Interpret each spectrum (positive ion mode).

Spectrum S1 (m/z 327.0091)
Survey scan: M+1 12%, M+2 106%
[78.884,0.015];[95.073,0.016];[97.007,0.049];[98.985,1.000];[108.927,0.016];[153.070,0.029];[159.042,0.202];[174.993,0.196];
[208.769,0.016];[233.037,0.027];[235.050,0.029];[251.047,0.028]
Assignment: Best ion formula, uncertain: C9H19Cl3O4P+. RT 33.7 min. CE 27.5.

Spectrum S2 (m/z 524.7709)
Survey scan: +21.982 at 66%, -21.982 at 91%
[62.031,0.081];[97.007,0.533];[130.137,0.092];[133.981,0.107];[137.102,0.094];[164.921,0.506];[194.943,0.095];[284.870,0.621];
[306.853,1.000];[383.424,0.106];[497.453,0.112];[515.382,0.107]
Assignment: Likely inorganic or metal-containing ion. RT 33.8 min. CE 27.5.

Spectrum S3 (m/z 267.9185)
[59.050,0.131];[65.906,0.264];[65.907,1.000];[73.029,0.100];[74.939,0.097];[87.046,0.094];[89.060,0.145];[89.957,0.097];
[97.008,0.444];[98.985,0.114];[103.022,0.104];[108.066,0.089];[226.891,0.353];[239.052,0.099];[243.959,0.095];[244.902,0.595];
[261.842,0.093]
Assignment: Likely inorganic or metal-containing ion. The spectrum may be mixed. RT 33.8 min. CE 27.5.

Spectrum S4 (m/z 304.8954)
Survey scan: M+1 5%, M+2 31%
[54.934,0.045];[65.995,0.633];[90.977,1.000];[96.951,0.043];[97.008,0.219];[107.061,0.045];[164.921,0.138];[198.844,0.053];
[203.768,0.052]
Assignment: Likely inorganic or metal-containing ion. This scan alone may not settle the call. RT 33.8 min. CE 27.5.

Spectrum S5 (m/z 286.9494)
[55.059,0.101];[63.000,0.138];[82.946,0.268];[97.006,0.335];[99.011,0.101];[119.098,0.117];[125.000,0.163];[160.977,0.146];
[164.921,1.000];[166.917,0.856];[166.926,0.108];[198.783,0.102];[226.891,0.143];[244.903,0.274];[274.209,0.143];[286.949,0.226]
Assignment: Likely inorganic or metal-containing ion. The spectrum may be mixed. RT 33.8 min. CE 27.5.

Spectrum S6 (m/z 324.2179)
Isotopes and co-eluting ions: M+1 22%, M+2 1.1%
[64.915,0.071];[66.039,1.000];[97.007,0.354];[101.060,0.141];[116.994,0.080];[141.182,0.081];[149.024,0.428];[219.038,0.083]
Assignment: Best ion formula, uncertain: C18H30NO4+. This scan alone may not settle the call. Some main peaks are unassigned, so the spectrum may be mixed. RT 33.7 min. CE 27.5.

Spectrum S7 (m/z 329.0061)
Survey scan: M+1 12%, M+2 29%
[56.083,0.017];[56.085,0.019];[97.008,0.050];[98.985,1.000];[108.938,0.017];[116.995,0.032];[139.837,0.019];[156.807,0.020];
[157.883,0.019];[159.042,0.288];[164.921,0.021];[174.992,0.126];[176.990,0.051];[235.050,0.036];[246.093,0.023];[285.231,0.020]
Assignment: Best ion formula, uncertain: C9H19Cl3O4P+. What was isolated is the M+2 isotope of that ion. RT 33.7 min. CE 27.5.

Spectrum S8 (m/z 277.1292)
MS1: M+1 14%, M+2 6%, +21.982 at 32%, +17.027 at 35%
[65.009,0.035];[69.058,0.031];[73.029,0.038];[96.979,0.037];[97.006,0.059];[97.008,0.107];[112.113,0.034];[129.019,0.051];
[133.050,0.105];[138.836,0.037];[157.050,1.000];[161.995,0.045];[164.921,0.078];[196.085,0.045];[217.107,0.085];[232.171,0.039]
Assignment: Likely Triethyl citrate, CCOC(=O)CC(O)(CC(=O)OCC)C(=O)OCC (C12H20O7, [M+H]+). Likely class: Carboxylic acids and derivatives. RT 33.8 min. CE 27.5.
Fragment ions: 129.019: C5H5O4+ (loss of C7H16O3); 133.050: C5H9O4+ (loss of C7H12O3); 157.050: C7H9O4+ (loss of C5H12O3); 217.107: C10H17O5+ (loss of C2H4O2)
Structure candidates for C12H20O7 [M+H]+, most likely first: Triethyl citrate, CCOC(=O)CC(O)(CC(=O)OCC)C(=O)OCC: 0.83; not listed: 0.17

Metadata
Organism: Homo sapiens
Acquired on: Thermo Q Exactive Orbitrap
Treatment: adipogenic differentiation cocktail
Strain: TERT-hWA
Time: day 0
Method: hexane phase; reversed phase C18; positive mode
Extract: hexane phase
Material: Adipocyte spheroids
Project: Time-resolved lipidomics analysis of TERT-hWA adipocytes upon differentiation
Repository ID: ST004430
